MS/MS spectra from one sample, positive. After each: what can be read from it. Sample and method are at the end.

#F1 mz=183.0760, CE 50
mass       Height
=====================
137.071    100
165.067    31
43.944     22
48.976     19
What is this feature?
Likely formula C8H10N2O3 ([M+H]+, ion C8H11N2O3+). Estimated probability 0.90. Elutes at 1.7 min.
Annotated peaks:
  137.071 = C7H9N2O+ (CH2O2 lost)
Possible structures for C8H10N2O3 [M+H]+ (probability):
  CCc1nccnc1C(O)C(=O)O (in silico) 0.07
  Cc1cnc(OCC(=O)O)cc1N (in silico) 0.03
  none of these 0.90

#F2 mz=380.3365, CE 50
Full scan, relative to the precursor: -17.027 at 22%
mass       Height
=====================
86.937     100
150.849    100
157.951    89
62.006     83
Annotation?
Best ion formula, uncertain: C20H46NO5+. A better scan would help confirm this. Some main peaks are unassigned, so the spectrum may be mixed. Elutes at 1.7 min.

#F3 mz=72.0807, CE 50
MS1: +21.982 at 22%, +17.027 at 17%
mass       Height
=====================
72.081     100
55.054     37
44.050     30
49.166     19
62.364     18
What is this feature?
Likely formula C4H9N ([M+H]+, ion C4H10N+). Estimated probability 0.88. Elutes at 1.7 min.
Annotated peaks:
  44.050 = C2H6N+ (C2H4 lost)
  55.054 = C4H7+ (NH3 lost)
  72.081 = C4H10N+ (precursor)
Possible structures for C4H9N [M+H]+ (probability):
  Pyrrolidine, C1CCNC1 0.34
  butan-1-imine, CCCC=N 0.03
  none of these 0.63

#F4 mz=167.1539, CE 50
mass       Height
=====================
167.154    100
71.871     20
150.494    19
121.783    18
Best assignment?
Best ion formula, uncertain: C10H19N2+. A better scan would help confirm this. Elutes at 1.7 min.

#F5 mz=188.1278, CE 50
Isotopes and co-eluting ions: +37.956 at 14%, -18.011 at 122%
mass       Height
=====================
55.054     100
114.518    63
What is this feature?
Composition C9H18NO3+; not identified further. A better scan would help confirm this. Estimated probability 0.98. Elutes at 1.7 min.
Annotated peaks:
  55.054 = C4H7+

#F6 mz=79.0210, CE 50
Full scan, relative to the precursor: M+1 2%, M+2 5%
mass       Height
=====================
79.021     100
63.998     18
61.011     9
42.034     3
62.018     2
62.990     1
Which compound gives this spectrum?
[M+H]+ of C2H6OS, probably Dimethyl sulfoxide, C[S+](C)[O-]. Estimated probability 0.90. Elutes at 1.7 min.
Annotated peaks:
  61.011 = C2H5S+ (H2O lost)
  62.990 = CH3OS+ (CH4 lost)
  79.021 = C2H7OS+ (precursor)
Possible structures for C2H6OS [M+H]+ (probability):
  Dimethyl sulfoxide, C[S+](C)[O-] 0.90
  none of these 0.10

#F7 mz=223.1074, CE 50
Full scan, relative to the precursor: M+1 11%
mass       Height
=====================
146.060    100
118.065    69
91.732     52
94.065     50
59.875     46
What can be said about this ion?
Composition C11H15N2O3+; not identified further. Estimated probability 0.97. Elutes at 1.7 min.
Annotated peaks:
  94.065 = C6H8N+
  118.065 = C8H8N+
  146.060 = C9H8NO+ (C2H7NO2 lost)

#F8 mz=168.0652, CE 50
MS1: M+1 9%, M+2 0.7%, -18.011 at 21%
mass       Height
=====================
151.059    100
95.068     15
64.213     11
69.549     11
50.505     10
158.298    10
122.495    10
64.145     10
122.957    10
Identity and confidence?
Best ion formula, uncertain: C8H10NO3+. Some main peaks are unassigned, so the spectrum may be mixed. Elutes at 1.7 min.

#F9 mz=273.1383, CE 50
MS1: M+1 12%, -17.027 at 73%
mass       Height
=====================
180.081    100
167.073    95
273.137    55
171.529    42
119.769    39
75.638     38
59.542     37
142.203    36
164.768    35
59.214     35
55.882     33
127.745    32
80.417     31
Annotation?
Likely formula C19H16N2 ([M+H]+, ion C19H17N2+). Some main peaks are unassigned, so the spectrum may be mixed. Elutes at 1.7 min.

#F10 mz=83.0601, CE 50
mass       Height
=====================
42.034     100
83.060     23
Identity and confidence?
Composition C4H7N2+; not identified further. A better scan would help confirm this. Estimated probability 0.98. Elutes at 1.7 min.
Annotated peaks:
  42.034 = C2H4N+ (C2H3N lost)
  83.060 = C4H7N2+ (precursor)

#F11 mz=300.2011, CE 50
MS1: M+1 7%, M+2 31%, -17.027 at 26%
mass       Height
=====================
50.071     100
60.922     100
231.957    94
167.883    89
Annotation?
Composition C12H30NO7+; not identified further. A better scan would help confirm this. Some main peaks are unassigned, so the spectrum may be mixed. Elutes at 1.7 min.

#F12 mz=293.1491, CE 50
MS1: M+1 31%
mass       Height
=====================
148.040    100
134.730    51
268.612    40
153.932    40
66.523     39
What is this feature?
Best ion formula, uncertain: C15H21N2O4+. A better scan would help confirm this. Some main peaks are unassigned, so the spectrum may be mixed. Elutes at 1.7 min.

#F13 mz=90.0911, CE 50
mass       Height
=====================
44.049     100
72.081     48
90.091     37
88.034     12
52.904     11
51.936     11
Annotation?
[M+H]+ of C4H11NO, probably Dimethylethanolamine, CN(C)CCO. Estimated probability 0.76. The spectrum may be mixed. Elutes at 1.7 min.
Annotated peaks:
  44.049 = C2H6N+ (C2H6O lost)
  72.081 = C4H10N+ (H2O lost)
  90.091 = C4H12NO+ (precursor)
Possible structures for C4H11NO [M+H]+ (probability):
  Dimethylethanolamine, CN(C)CCO 0.76
  none of these 0.24

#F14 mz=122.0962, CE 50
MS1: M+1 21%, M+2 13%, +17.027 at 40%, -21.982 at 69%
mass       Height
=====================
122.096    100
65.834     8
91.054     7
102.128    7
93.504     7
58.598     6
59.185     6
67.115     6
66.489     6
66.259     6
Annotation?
Composition C8H12N+; not identified further. A better scan would help confirm this. Elutes at 1.7 min.

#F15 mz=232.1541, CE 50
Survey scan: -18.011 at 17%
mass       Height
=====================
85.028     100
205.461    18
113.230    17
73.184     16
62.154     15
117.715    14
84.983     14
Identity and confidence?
Composition C11H22NO4+; not identified further. A better scan would help confirm this. Estimated probability 0.98. Elutes at 1.7 min.
Annotated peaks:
  85.028 = C4H5O2+

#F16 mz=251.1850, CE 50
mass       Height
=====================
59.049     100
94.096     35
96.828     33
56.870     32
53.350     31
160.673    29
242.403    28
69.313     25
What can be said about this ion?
Composition C12H27O5+; not identified further. A better scan would help confirm this. Some main peaks are unassigned, so the spectrum may be mixed. Elutes at 1.7 min.

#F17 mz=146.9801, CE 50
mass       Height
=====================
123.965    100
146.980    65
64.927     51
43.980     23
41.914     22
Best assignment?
Likely inorganic or metal-containing ion. Estimated probability 0.65. Elutes at 1.7 min.

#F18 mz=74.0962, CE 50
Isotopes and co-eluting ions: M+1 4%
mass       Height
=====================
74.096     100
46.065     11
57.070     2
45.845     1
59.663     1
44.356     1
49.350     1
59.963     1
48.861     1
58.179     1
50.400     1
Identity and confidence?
Composition C4H12N+; not identified further. Possibly formed in the source. Estimated probability 1.00. Elutes at 1.7 min.
Annotated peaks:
  46.065 = C2H8N+ (C2H4 lost)
  57.070 = C4H9+ (NH3 lost)
  74.096 = C4H12N+ (precursor)

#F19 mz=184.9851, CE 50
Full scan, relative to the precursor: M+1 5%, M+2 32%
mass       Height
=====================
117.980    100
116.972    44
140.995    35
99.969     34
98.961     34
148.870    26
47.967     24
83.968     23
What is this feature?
Likely inorganic or metal-containing ion. Estimated probability 0.80. Elutes at 1.7 min.

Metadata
Source: Homo sapiens (uninfected)
Instrument: Thermo Orbitrap Exploris 240
Sample metadata: treatment: vehicle (DMSO); time: 8 h; material: red blood cells; health: uninfected; chromatography: HILIC; Atlantis Premier BEH Z-HILIC (100 x 2.1mm, 1.7um)
Project: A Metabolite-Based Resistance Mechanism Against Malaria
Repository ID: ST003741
